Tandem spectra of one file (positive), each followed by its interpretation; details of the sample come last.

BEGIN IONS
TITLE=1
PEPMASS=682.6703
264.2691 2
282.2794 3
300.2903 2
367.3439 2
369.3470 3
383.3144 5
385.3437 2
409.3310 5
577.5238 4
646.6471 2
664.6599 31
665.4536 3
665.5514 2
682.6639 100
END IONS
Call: Precursor loses H2O to 664.6599. Tentative formulas, best first: C43H88NO4+ 0.93. If right, neutral C43H87NO4, [M+H]+. If C43H88NO4+: main product ions: 664.6599 C43H86NO3+, 646.6471 C43H84NO2+, 300.2903 C18H38NO2+, 282.2794 C18H36NO+, 264.2691 C18H34N+. RT 534 s.

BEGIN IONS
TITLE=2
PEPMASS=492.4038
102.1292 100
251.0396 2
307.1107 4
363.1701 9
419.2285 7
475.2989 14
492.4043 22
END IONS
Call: Best ion formula, uncertain: C30H54NO4+. This scan alone may not settle the call. RT 536 s.

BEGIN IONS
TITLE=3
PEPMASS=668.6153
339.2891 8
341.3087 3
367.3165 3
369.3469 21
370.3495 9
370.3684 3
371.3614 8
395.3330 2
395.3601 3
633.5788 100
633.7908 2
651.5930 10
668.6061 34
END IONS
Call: C41H82NO5+; most likely C41H78O5 as [M+NH4]+. No structure assigned. This scan alone may not settle the call. Estimated probability 0.86. RT 536 s.
Peak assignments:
- m/z 651.5930 C41H79O5+ (NH3 lost)
- m/z 633.5788 C41H77O4+ (H2O + NH3 lost)
- m/z 339.2891 C21H39O3+

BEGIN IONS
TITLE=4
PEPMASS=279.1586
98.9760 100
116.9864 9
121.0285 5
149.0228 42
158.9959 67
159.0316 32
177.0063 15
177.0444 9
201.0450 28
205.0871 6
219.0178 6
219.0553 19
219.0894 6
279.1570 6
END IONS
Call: Reads as calcium adduct ion (CaC10H27N2O4+). Estimated probability 0.73. RT 539 s.

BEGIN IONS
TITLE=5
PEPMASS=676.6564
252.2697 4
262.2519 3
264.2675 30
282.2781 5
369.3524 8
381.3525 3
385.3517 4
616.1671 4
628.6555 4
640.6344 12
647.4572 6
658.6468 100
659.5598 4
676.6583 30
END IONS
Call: A weak lead: Cer 44:2;O2, C44H85NO3, [M+H]+. Estimated probability 0.56. RT 540 s.
Peak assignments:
- m/z 676.6583 precursor
- m/z 658.6468 C44H84NO2+ (H2O lost)
- m/z 369.3524 C27H45+
- m/z 282.2781 C18H36NO+
- m/z 264.2675 C18H34N+
- m/z 252.2697 C17H34N+

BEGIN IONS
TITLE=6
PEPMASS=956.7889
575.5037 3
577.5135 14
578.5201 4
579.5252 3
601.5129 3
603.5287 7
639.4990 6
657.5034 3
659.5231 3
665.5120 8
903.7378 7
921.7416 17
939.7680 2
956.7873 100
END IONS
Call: Precursor loses NH3 to 939.7680. RT 541 s.

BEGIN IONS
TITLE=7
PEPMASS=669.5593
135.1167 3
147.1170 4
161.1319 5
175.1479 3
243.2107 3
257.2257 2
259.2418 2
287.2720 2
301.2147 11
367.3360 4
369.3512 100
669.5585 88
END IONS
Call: Tentatively CC(C=CC1=C(C)CCCC1(C)C)=CC=CC(C)=CC(=O)OC1CCC2(C)C(=CCC3C2CCC2(C)C(C(C)CCCC(C)C)CCC32)C1 or a related isomer (C47H72O2, [M+H]+). Estimated probability 0.51. RT 542 s.
Peak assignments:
- m/z 669.5585 precursor
- m/z 369.3512 C27H45+
- m/z 301.2147 C20H29O2+
- m/z 161.1319 C12H17+
- m/z 147.1170 C11H15+
Candidates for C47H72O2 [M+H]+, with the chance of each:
- CC(C=CC1=C(C)CCCC1(C)C)=CC=CC(C)=CC(=O)OC1CCC2(C)C(=CCC3C2CCC2(C)C(C(C)CCCC(C)C)CCC32)C1 0.13
- CC(C=CC1=C(C)CCCC1(C)C)=CC=CC(C)=CC(=O)OC1CCC2(C)C(=CCC3C4CC(C(C)CCCC(C)C)CC4(C)CCC32)C1 0.11
- none of these 0.76

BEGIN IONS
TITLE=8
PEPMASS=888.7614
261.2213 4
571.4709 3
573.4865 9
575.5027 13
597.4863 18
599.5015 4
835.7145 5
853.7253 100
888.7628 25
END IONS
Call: C55H102NO7+; most likely C55H98O7 as [M+NH4]+. No structure assigned. Estimated probability 0.99. RT 543 s.
Peak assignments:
- m/z 888.7628 precursor
- m/z 853.7253 C55H97O6+ (H2O + NH3 lost)
- m/z 835.7145 C55H95O5+ (2 H2O + NH3 lost)
- m/z 575.5027 C37H67O4+
- m/z 573.4865 C37H65O4+

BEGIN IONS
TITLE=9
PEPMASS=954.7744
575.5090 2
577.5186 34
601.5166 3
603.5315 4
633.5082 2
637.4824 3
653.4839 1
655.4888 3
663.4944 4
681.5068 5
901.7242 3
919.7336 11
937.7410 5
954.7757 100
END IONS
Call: Best ion formula, uncertain: C57H105NNaO8+. Another ion of the same compound would help confirm this. Estimated probability 0.69. RT 543 s.
Peak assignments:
- m/z 954.7757 precursor
- m/z 681.5068 C41H70NaO6+
- m/z 655.4888 C39H68NaO6+
- m/z 637.4824 C39H66NaO5+

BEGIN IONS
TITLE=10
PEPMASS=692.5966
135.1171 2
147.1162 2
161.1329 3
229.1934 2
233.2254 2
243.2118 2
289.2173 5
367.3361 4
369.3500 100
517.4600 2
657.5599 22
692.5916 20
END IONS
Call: A weak lead: CE 19:4;O, C46H74O3, [M+NH4]+. Estimated probability 0.89. RT 544 s.
Peak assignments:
- m/z 692.5916 precursor
- m/z 657.5599 C46H73O2+ (H2O + NH3 lost)
- m/z 369.3500 C27H45+
- m/z 367.3361 C27H43+
- m/z 289.2173 C19H29O2+

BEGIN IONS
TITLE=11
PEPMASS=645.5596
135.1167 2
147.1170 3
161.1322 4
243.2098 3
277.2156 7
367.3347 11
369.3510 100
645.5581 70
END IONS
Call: A weak lead: CE 18:4, C45H72O2, [M+H]+. Estimated probability 0.60. RT 546 s.
Peak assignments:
- m/z 645.5581 precursor
- m/z 369.3510 C27H45+
- m/z 367.3347 C27H43+
- m/z 277.2156 C18H29O2+

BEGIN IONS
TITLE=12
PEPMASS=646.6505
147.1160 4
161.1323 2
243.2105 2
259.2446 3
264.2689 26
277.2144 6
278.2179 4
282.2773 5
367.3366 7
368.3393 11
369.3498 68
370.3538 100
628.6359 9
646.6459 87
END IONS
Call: Best ion formula, uncertain: C43H84NO2+. RT 547 s.

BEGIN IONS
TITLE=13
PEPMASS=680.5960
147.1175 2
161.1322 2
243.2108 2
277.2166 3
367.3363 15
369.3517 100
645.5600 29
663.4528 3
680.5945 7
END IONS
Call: C45H78NO3+; most likely C45H74O3 as [M+NH4]+. No structure assigned. Estimated probability 0.99. RT 547 s.
Peak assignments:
- m/z 680.5945 precursor
- m/z 645.5600 C45H73O2+ (H2O + NH3 lost)
- m/z 369.3517 C27H45+
- m/z 367.3363 C27H43+

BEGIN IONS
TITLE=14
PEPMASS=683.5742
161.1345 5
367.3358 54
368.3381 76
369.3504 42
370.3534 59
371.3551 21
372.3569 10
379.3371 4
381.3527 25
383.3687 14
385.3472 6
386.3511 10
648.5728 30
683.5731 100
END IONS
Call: Best ion formula, uncertain: C48H75O2+. RT 547 s.

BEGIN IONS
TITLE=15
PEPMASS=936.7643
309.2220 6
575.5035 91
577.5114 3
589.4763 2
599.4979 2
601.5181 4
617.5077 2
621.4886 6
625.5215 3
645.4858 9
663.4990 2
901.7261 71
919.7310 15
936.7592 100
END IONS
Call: Best ion formula, uncertain: C57H103NNaO7+. Another ion of the same compound would help confirm this. Estimated probability 0.89. RT 548 s.
Peak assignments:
- m/z 936.7592 precursor
- m/z 919.7310 C57H100NaO7+ (NH3 lost)
- m/z 621.4886 C39H66NaO4+
- m/z 309.2220 C22H29O+

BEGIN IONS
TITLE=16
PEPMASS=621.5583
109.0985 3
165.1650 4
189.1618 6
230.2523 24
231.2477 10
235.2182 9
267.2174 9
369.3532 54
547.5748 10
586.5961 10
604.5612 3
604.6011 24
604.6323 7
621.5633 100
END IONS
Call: Likely the lipid CE 16:2 (C43H72O2, [M+H]+). RT 549 s.

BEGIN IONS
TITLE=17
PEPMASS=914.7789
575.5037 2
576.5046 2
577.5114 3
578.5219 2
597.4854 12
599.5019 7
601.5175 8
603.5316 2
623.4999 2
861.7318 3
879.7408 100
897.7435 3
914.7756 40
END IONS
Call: Best ion formula, uncertain: C57H104NO7+. RT 550 s.
Peak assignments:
- m/z 914.7756 precursor
- m/z 879.7408 C57H99O6+ (H2O + NH3 lost)
- m/z 601.5175 C39H69O4+
- m/z 599.5019 C39H67O4+
- m/z 597.4854 C39H65O4+

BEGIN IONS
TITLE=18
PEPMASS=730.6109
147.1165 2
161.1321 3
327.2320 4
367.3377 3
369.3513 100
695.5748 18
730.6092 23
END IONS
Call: Likely the lipid CE 22:6;O (C49H76O3, [M+NH4]+). Estimated probability 0.85. RT 553 s.
Peak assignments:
- m/z 730.6092 precursor
- m/z 695.5748 C49H75O2+ (H2O + NH3 lost)
- m/z 369.3513 C27H45+

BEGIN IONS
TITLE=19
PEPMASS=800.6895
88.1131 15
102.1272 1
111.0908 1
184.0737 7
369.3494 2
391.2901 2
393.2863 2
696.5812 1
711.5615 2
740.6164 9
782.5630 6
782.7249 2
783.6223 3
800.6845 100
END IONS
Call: By mass alone: 111.0908 C6H11N2+, 102.1272 C6H16N+. RT 553 s.

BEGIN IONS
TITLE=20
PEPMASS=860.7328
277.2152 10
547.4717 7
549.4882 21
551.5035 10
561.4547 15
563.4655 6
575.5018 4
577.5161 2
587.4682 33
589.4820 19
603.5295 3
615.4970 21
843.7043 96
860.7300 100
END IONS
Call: Best ion formula, uncertain: C53H98NO7+. RT 553 s.
Peak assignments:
- m/z 860.7300 precursor
- m/z 843.7043 C53H95O7+ (NH3 lost)
- m/z 615.4970 C39H67O5+
- m/z 589.4820 C37H65O5+
- m/z 587.4682 C37H63O5+
- m/z 575.5018 C37H67O4+
- m/z 563.4655 C35H63O5+
- m/z 551.5035 C35H67O4+
- m/z 549.4882 C35H65O4+
- m/z 547.4717 C35H63O4+
- m/z 277.2152 C18H29O2+

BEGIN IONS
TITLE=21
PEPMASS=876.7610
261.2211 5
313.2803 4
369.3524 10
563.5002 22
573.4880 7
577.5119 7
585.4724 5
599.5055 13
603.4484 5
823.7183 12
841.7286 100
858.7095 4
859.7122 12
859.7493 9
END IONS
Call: Best ion formula, uncertain: C54H102NO7+. RT 553 s.
Peak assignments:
- m/z 841.7286 C54H97O6+ (H2O + NH3 lost)
- m/z 823.7183 C54H95O5+ (2 H2O + NH3 lost)
- m/z 585.4724 C34H65O7+
- m/z 573.4880 C37H65O4+
- m/z 563.5002 C36H67O4+
- m/z 369.3524 C27H45+
- m/z 261.2211 C18H29O+

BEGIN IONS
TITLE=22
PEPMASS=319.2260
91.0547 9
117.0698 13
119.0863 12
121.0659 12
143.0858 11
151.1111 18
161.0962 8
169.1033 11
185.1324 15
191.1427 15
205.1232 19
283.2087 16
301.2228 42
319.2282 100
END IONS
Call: The ion is C20H31O3+. RT 567 s.

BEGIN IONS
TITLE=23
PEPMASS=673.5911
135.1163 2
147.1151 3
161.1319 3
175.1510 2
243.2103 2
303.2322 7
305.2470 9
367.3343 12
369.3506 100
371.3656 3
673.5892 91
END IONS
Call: Likely the lipid CE 20:4 (C47H76O2, [M+H]+). This scan alone may not settle the call. Estimated probability 0.85. RT 567 s.
Peak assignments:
- m/z 673.5892 precursor
- m/z 369.3506 C27H45+
- m/z 367.3343 C27H43+
- m/z 305.2470 C20H33O2+
- m/z 303.2322 C20H31O2+

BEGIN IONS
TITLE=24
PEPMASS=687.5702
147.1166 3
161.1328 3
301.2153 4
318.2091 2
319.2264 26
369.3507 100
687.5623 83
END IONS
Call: Tentative formulas, best first: C47H75O3+ 0.63. If right, neutral C47H74O3, [M+H]+. If C47H75O3+: fragment formulas: 369.3507 C27H45+, 319.2264 C20H31O3+, 301.2153 C20H29O2+. RT 567 s.

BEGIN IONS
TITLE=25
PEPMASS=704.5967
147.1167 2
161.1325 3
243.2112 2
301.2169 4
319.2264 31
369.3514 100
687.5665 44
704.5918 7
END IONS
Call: Likely the lipid CE 20:5;O (C47H74O3, [M+NH4]+). Estimated probability 0.88. RT 568 s.
Peak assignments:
- m/z 704.5918 precursor
- m/z 369.3514 C27H45+
- m/z 319.2264 C20H31O3+

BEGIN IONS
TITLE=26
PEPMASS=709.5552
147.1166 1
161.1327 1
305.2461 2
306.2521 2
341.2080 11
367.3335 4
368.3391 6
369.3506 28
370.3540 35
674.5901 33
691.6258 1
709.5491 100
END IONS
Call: The ion is C47H74NaO3+. Another ion of the same compound would help confirm this. RT 568 s.

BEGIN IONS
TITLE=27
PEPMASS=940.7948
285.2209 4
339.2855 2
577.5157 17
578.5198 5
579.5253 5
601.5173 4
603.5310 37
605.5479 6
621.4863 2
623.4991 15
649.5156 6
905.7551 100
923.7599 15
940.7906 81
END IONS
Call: Best ion formula, uncertain: C59H106NO7+. RT 569 s.
Peak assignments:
- m/z 940.7906 precursor
- m/z 905.7551 C59H101O6+ (H2O + NH3 lost)
- m/z 605.5479 C39H73O4+
- m/z 601.5173 C39H69O4+
- m/z 577.5157 C37H69O4+

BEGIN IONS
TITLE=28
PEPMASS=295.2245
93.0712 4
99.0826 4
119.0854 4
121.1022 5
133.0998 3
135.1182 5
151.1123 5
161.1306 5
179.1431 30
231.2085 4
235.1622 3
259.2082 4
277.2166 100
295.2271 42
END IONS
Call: A weak lead: FA 18:3;O, C18H30O3, [M+H]+. This scan alone may not settle the call. Estimated probability 0.58. RT 569 s.
Peak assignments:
- m/z 295.2271 precursor
- m/z 277.2166 C18H29O2+ (H2O lost)
- m/z 179.1431 C12H19O+
- m/z 151.1123 C10H15O+
- m/z 121.1022 C9H13+

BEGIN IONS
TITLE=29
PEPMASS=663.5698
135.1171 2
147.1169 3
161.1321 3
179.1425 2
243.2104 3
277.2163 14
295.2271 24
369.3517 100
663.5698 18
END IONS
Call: C45H75O3+; most likely C45H74O3 as [M+H]+. No structure assigned. Likely class: Steroids and steroid derivatives. Estimated probability 1.00. RT 570 s.
Peak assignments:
- m/z 663.5698 precursor
- m/z 369.3517 C27H45+
- m/z 295.2271 C18H31O3+
- m/z 277.2163 C18H29O2+
Candidates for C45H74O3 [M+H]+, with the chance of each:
- CCCCCc1oc(CCCCCCC(=O)OC2CCC3(C)C(=CCC4C3CCC3(C)C(C(C)CCCC(C)C)CCC43)C2)c(C)c1C 0.14
- none of these 0.86

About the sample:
Source: Rattus norvegicus
Method: reversed phase LC-QTOF
Treatment: caloric restriction 40%
Material: plasma
Time: 52 weeks of diet
Feeding state: Fed
Genotype: high capacity runner
Data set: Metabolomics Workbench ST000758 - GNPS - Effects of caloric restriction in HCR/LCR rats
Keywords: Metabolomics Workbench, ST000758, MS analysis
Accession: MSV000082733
